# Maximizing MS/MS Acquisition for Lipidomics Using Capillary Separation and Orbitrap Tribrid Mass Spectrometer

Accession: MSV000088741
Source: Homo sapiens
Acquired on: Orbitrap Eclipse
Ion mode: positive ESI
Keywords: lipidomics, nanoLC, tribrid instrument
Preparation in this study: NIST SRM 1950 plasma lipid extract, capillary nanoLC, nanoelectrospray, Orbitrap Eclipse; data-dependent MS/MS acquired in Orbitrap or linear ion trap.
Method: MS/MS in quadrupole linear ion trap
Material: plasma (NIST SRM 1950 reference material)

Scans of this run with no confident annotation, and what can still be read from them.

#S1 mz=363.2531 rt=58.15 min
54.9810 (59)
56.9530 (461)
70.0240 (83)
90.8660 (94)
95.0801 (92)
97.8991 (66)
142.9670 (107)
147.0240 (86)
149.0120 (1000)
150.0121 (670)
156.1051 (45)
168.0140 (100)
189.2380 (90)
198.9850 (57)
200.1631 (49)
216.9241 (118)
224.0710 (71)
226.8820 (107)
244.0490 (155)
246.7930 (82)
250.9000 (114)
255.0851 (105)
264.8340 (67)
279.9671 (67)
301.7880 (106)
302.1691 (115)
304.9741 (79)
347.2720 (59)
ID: Composition C22H35O4+; not identified further. A better scan would help confirm this. Some main peaks are unassigned, so the spectrum may be mixed.

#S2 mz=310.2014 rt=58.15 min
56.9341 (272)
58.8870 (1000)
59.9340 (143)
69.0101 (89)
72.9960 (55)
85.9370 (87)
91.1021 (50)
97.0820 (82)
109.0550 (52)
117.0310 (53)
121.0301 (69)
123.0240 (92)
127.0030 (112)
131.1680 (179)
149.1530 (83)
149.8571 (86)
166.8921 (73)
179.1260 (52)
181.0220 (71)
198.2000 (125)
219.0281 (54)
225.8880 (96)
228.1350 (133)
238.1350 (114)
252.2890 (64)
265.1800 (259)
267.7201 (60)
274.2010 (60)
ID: Ion formula probably C17H28NO4+. Some main peaks are unassigned, so the spectrum may be mixed.

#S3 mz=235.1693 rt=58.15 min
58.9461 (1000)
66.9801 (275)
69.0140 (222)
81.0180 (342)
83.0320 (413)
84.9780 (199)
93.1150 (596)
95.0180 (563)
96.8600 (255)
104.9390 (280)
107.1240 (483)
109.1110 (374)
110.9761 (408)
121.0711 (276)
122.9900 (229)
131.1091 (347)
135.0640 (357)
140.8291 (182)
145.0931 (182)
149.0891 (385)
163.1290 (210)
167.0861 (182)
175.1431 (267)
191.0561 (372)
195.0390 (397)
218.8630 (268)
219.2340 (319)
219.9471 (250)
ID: Ion formula probably C15H23O2+. Some main peaks are unassigned, so the spectrum may be mixed.

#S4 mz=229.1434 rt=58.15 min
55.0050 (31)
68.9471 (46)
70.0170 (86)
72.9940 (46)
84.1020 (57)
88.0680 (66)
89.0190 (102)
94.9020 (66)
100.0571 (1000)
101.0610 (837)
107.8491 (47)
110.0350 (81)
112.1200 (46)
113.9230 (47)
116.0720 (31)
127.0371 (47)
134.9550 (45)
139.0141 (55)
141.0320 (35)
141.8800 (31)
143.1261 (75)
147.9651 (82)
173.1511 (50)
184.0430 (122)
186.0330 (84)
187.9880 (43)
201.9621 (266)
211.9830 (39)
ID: Ion formula probably C12H21O4+. This ion alone may not settle the call. Some main peaks are unassigned, so the spectrum may be mixed.

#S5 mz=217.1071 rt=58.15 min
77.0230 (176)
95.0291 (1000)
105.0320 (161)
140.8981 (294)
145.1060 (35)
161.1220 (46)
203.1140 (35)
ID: Ion formula probably C10H17O5+. This ion alone may not settle the call. Some main peaks are unassigned, so the spectrum may be mixed.

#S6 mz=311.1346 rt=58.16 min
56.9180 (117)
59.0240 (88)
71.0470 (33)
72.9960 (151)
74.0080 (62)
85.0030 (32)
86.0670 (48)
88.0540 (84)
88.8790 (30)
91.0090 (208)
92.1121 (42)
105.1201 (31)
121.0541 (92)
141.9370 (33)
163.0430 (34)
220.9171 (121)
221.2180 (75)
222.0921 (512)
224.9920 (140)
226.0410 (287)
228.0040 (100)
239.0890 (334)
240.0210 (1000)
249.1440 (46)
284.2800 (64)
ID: Likely siloxane background ion. A better scan would help confirm this.

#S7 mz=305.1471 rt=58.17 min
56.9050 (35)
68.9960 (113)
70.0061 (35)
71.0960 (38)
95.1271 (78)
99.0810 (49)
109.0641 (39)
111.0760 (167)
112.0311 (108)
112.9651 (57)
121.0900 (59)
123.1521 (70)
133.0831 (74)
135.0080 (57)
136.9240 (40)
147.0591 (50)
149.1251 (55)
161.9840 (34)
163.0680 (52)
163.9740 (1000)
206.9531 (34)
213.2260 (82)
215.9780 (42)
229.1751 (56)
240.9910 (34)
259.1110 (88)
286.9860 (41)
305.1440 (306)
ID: Ion formula probably C14H22N2NaO4+. This ion alone may not settle the call. Some main peaks are unassigned, so the spectrum may be mixed.

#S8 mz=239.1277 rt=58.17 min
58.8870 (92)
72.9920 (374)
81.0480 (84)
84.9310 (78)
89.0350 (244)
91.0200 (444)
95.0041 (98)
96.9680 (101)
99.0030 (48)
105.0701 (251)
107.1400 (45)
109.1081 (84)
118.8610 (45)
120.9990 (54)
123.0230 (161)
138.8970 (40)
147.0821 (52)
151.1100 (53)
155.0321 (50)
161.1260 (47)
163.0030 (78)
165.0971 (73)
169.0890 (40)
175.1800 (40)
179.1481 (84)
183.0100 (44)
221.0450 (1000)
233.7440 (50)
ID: No annotation.

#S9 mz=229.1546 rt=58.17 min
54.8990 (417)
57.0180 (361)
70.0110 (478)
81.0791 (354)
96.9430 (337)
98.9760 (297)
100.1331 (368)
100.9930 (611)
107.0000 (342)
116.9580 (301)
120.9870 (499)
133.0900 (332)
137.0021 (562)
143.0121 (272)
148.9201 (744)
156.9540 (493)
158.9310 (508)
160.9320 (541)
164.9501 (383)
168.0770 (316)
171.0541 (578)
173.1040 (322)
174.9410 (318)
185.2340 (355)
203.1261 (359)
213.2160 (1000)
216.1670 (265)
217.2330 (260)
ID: Ion formula probably C11H21N2O3+. A better scan would help confirm this. Some main peaks are unassigned, so the spectrum may be mixed.

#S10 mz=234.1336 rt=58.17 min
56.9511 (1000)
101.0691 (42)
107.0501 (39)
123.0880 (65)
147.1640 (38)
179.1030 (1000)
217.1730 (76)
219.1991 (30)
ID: Ion formula probably C10H20NO5+. Some main peaks are unassigned, so the spectrum may be mixed.

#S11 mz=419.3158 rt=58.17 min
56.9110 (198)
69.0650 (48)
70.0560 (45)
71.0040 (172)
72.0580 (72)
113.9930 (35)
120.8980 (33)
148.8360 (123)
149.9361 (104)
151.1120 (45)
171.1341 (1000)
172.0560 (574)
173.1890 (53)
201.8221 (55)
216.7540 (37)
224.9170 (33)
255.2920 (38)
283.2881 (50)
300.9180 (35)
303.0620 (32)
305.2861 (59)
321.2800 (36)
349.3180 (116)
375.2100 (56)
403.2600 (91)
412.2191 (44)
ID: Ion formula probably C26H43O4+. Some main peaks are unassigned, so the spectrum may be mixed.

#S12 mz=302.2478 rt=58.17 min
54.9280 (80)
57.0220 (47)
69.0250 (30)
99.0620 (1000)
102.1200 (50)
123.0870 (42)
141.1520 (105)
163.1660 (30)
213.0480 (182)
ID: Ion formula probably C20H32NO+. Some main peaks are unassigned, so the spectrum may be mixed.

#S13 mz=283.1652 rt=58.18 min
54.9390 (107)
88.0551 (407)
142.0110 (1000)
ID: Ion formula probably C14H23N2O4+. A better scan would help confirm this. Some main peaks are unassigned, so the spectrum may be mixed.

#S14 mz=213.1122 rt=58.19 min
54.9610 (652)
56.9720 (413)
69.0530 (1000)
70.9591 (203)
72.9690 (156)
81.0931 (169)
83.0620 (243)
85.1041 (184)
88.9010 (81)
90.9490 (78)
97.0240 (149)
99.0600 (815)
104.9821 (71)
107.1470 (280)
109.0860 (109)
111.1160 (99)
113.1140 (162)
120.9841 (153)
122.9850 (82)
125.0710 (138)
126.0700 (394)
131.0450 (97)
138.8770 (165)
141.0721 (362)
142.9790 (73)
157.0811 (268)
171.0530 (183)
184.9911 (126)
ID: No confident match or formula.

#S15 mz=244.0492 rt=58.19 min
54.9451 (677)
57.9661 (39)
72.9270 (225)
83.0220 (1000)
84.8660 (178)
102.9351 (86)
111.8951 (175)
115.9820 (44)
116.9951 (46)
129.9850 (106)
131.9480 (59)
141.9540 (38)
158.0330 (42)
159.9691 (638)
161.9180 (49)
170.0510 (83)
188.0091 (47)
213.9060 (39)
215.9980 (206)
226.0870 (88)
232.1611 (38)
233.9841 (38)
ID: Likely inorganic or metal-containing ion.

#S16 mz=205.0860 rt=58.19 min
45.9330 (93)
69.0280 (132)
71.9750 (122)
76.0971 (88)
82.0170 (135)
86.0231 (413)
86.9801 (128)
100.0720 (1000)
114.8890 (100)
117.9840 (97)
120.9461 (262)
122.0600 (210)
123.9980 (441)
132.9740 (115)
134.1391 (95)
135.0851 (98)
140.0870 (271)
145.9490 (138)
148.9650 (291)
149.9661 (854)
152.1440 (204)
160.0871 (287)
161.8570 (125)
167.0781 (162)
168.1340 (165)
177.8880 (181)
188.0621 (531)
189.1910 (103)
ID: No confident match or formula.

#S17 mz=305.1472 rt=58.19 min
56.9521 (81)
66.9490 (48)
68.9680 (74)
70.9660 (127)
73.0220 (121)
83.0390 (63)
84.0010 (36)
88.0150 (47) <C4H3NNa+>
94.8971 (36)
99.0530 (1000) <C2H8N2NaO+>
112.8740 (36)
119.1340 (54)
120.0161 (72)
123.0030 (38)
138.9910 (38)
142.8221 (34)
145.1490 (38)
163.9991 (183)
164.8900 (197)
218.2740 (83)
227.0470 (34)
232.7850 (48)
259.8541 (63)
287.9211 (77)
288.2390 (35)
288.9430 (35)
296.2320 (35)
297.0200 (73)
ID: Ion formula probably C14H22N2NaO4+. This ion alone may not settle the call.

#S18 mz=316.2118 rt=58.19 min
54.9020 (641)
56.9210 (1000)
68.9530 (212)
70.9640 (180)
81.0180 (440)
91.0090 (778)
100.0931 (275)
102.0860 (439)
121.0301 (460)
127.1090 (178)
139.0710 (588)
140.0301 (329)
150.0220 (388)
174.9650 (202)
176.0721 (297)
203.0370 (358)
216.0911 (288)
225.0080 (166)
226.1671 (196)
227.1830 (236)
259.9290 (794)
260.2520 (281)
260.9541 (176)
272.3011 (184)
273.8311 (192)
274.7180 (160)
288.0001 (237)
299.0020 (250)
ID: Ion formula probably C16H30NO5+. A better scan would help confirm this. Some main peaks are unassigned, so the spectrum may be mixed.

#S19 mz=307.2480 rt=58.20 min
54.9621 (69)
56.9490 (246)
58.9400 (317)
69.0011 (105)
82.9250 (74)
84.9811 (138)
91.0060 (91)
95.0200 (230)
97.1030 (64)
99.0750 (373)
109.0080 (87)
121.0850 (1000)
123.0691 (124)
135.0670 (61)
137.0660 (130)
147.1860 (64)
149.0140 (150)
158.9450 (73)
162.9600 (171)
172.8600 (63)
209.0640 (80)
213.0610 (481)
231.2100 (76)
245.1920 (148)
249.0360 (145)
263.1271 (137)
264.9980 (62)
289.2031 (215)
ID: Ion formula probably C16H35O5+. Some main peaks are unassigned, so the spectrum may be mixed.
